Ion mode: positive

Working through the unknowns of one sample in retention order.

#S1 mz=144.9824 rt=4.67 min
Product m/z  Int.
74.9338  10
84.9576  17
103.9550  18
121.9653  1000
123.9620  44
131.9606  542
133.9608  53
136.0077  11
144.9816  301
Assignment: Likely inorganic or metal-containing ion.

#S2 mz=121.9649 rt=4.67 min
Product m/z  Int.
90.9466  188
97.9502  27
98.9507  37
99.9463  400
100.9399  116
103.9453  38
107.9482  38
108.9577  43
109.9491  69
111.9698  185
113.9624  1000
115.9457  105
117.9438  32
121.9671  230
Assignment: Likely inorganic or metal-containing ion.

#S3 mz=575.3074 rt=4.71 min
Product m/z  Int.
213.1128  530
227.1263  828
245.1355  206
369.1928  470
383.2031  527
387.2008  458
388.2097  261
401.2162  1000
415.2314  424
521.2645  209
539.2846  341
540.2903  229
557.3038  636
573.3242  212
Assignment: Best ion formula, uncertain: C28H47O12+. A better scan would help confirm this.

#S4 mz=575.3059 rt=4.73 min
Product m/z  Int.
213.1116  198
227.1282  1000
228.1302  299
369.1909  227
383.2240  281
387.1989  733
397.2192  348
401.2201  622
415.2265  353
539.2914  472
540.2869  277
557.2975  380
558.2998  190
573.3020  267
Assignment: Best ion formula, uncertain: C28H47O12+. A better scan would help confirm this.

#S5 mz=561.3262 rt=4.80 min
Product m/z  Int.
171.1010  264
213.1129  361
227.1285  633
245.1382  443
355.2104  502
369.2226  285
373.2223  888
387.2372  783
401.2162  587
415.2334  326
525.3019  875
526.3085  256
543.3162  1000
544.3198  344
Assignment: Best ion formula, uncertain: C28H49O11+.
Peak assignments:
  543.3162 C28H47O10+ (H2O lost)
  415.2334 C21H35O8+
  401.2162 C20H33O8+
  387.2372 C20H35O7+
  373.2223 C19H33O7+
  355.2104 C19H31O6+
  245.1382 C12H21O5+
  171.1010 C9H15O3+

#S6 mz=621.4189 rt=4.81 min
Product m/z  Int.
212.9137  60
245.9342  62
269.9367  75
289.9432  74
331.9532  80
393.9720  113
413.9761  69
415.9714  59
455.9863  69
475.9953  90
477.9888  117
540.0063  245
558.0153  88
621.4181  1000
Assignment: Composition C30H62NaO11+; not identified further. Another ion of the same compound would help confirm this.

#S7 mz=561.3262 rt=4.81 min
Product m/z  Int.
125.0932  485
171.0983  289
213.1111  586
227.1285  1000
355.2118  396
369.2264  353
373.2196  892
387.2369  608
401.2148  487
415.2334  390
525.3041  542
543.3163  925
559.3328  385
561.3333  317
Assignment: Composition C28H49O11+; not identified further.
Peak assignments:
  543.3163 C28H47O10+ (H2O lost)
  525.3041 C28H45O9+ (2 H2O lost)
  415.2334 C21H35O8+
  401.2148 C20H33O8+
  387.2369 C20H35O7+
  369.2264 C20H33O6+
  355.2118 C19H31O6+
  213.1111 C11H17O4+

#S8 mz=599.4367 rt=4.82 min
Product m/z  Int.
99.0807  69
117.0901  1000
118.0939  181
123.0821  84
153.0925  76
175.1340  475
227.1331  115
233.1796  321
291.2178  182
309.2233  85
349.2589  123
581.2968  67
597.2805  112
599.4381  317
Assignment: Tentatively PPG (10), CC(O)COC(C)COC(C)COC(C)COC(C)COC(C)COC(C)COC(C)COC(C)COC(C)CO (C30H62O11, [M+H]+).

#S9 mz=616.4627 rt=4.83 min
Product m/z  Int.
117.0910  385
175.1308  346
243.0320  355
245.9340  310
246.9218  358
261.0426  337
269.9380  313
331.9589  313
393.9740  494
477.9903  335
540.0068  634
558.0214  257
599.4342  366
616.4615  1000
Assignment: Composition C30H66NO11+; not identified further. A better scan would help confirm this. Some main peaks are unassigned, so the spectrum may be mixed.

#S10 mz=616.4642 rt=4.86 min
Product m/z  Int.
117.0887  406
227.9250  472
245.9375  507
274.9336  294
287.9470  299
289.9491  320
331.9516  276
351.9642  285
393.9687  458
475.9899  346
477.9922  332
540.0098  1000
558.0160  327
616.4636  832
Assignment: Composition C30H66NO11+; not identified further. A better scan would help confirm this. Some main peaks are unassigned, so the spectrum may be mixed.

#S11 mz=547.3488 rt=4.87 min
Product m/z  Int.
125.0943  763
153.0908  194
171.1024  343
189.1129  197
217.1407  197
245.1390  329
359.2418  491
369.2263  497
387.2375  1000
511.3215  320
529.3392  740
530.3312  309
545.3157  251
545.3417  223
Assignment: Composition C28H51O10+; not identified further. A better scan would help confirm this.

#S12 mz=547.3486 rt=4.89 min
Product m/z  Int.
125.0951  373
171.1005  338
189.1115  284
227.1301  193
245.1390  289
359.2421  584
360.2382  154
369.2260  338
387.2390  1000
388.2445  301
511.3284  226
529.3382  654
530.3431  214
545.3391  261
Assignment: Best ion formula, uncertain: C28H51O10+.
Peak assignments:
  529.3382 C28H49O9+ (H2O lost)
  369.2260 C20H33O6+
  359.2421 C19H35O6+
  245.1390 C12H21O5+
  189.1115 C9H17O4+
  171.1005 C9H15O3+
  125.0951 C8H13O+

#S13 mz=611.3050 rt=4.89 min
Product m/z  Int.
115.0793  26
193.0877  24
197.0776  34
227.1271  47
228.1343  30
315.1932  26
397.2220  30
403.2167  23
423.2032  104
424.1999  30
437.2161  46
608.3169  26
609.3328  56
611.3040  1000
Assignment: Composition C29H48NaO12+; not identified further. A better scan would help confirm this.

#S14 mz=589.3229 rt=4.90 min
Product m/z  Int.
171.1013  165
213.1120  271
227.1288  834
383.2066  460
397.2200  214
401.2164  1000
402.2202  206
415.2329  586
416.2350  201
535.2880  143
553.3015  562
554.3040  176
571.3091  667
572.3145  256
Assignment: Best ion formula, uncertain: C29H49O12+.
Peak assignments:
  571.3091 C29H47O11+ (H2O lost)
  553.3015 C29H45O10+ (2 H2O lost)
  535.2880 C29H43O9+ (3 H2O lost)
  415.2329 C21H35O8+
  401.2164 C20H33O8+
  397.2200 C21H33O7+
  383.2066 C20H31O7+
  213.1120 C11H17O4+
  171.1013 C9H15O3+

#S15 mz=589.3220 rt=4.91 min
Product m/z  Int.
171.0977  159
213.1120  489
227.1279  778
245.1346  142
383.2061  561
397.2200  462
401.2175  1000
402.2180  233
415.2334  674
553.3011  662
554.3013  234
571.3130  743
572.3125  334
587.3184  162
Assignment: Best ion formula, uncertain: C29H49O12+.
Peak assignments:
  553.3011 C29H45O10+ (2 H2O lost)
  415.2334 C21H35O8+
  401.2175 C20H33O8+
  397.2200 C21H33O7+
  383.2061 C20H31O7+
  227.1279 C12H19O4+
  213.1120 C11H17O4+

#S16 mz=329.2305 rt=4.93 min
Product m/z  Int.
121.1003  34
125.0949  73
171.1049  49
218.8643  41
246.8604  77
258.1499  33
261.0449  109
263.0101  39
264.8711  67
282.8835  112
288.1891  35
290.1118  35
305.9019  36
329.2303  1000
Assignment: Best ion formula, uncertain: C18H33O5+. A better scan would help confirm this.

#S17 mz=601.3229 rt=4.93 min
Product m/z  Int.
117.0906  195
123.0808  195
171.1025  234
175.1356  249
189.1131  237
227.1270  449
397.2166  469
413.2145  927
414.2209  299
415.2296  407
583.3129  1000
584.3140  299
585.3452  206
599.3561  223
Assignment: Composition C30H49O12+; not identified further. A better scan would help confirm this.

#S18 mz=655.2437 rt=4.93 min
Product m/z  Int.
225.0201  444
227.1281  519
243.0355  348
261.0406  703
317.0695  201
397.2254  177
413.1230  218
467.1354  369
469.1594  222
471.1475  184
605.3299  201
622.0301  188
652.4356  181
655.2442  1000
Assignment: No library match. No formula scored well.

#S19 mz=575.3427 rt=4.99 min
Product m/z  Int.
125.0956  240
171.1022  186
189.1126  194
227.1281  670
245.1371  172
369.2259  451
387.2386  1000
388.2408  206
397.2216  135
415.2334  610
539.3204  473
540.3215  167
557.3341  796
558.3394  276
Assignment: Best ion formula, uncertain: C29H51O11+.
Peak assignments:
  539.3204 C29H47O9+ (2 H2O lost)
  415.2334 C21H35O8+
  397.2216 C21H33O7+
  387.2386 C20H35O7+
  369.2259 C20H33O6+
  245.1371 C12H21O5+
  227.1281 C12H19O4+
  189.1126 C9H17O4+
  171.1022 C9H15O3+
  125.0956 C8H13O+

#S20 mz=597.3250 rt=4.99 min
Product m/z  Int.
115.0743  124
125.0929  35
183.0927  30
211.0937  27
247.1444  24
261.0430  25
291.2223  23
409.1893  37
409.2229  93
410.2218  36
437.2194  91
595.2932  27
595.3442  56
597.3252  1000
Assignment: Composition C29H50NaO11+; not identified further. A better scan would help confirm this.

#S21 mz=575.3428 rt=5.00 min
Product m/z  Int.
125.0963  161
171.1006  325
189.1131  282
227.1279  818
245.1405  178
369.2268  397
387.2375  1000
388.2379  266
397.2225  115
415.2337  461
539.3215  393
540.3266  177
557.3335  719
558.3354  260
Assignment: Best ion formula, uncertain: C29H51O11+.
Peak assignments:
  557.3335 C29H49O10+ (H2O lost)
  539.3215 C29H47O9+ (2 H2O lost)
  415.2337 C21H35O8+
  397.2225 C21H33O7+
  387.2375 C20H35O7+
  369.2268 C20H33O6+
  227.1279 C12H19O4+
  171.1006 C9H15O3+
  125.0963 C8H13O+

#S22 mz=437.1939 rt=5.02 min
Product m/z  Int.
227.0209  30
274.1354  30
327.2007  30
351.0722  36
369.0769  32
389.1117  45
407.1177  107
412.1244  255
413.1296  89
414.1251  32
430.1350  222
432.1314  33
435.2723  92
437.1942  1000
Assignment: Best ion formula, uncertain: C24H30NaO6+. A better scan would help confirm this.

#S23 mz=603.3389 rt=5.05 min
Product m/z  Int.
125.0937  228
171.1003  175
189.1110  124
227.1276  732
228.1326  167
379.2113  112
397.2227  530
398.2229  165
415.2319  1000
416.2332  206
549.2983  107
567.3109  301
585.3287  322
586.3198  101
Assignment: Best ion formula, uncertain: C30H51O12+.
Peak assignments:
  415.2319 C21H35O8+
  397.2227 C21H33O7+
  379.2113 C21H31O6+
  227.1276 C12H19O4+
  189.1110 C9H17O4+
  171.1003 C9H15O3+

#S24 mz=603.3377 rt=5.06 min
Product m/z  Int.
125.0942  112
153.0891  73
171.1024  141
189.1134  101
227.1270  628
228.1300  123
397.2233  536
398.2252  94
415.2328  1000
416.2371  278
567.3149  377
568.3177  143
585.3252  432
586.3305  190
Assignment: Best ion formula, uncertain: C30H51O12+.
Peak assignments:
  585.3252 C30H49O11+ (H2O lost)
  567.3149 C30H47O10+ (2 H2O lost)
  415.2328 C21H35O8+
  227.1270 C12H19O4+

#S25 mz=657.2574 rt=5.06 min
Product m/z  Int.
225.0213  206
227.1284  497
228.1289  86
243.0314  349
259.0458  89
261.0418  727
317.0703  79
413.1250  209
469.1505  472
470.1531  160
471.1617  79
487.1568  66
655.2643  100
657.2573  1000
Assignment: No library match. No formula scored well.

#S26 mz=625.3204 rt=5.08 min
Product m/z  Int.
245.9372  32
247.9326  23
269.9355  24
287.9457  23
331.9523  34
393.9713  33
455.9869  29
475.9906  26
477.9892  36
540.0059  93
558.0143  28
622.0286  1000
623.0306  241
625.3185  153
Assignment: Best ion formula, uncertain: C30H50NaO12+. Another ion of the same compound would help confirm this. Some main peaks are unassigned, so the spectrum may be mixed.

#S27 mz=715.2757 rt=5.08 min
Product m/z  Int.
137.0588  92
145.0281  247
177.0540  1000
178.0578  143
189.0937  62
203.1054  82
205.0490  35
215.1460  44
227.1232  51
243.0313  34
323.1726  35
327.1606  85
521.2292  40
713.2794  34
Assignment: Best ion formula, uncertain: C40H43O12+. A better scan would help confirm this.
Structure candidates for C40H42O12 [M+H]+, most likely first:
  COc1cc(C=CC(=O)OCC(Cc2ccc(O)c(OC)c2)C(COC(=O)C=Cc2ccc(O)c(OC)c2)Cc2ccc(O)c(OC)c2)ccc1O (0.25)
  COc1ccc(C=CC(=O)OCC(Cc2ccc(O)c(OC)c2)C(COC(=O)C=Cc2ccc(O)c(OC)c2)Cc2ccc(O)c(OC)c2)cc1O (0.06)
  COc1cc(C=CC(=O)Oc2ccc(CC(CO)C(CO)Cc3ccc(OC(=O)C=Cc4ccc(O)c(OC)c4)c(OC)c3)cc2OC)ccc1O (0.03)
  other (0.66)
Peak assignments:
  521.2292 C34H33O5+
  203.1054 C13H15O2+
  177.0540 C10H9O3+
  145.0281 C9H5O2+
  137.0588 C8H9O2+

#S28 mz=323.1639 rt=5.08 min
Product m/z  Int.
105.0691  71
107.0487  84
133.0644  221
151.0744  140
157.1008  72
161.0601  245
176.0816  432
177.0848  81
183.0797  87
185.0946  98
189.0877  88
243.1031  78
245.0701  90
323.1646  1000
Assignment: Best ion formula, uncertain: C21H23O3+. A better scan would help confirm this.

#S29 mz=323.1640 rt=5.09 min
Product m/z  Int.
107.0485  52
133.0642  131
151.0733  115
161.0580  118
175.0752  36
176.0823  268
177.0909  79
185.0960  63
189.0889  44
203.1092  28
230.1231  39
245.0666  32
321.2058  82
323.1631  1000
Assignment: Best ion formula, uncertain: C21H23O3+. A better scan would help confirm this.
Peak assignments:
  323.1631 C21H23O3+ precursor
  185.0960 C13H13O+
  177.0909 C11H13O2+
  176.0823 C11H12O2+•
  175.0752 C11H11O2+
  133.0642 C9H9O+
  107.0485 C7H7O+
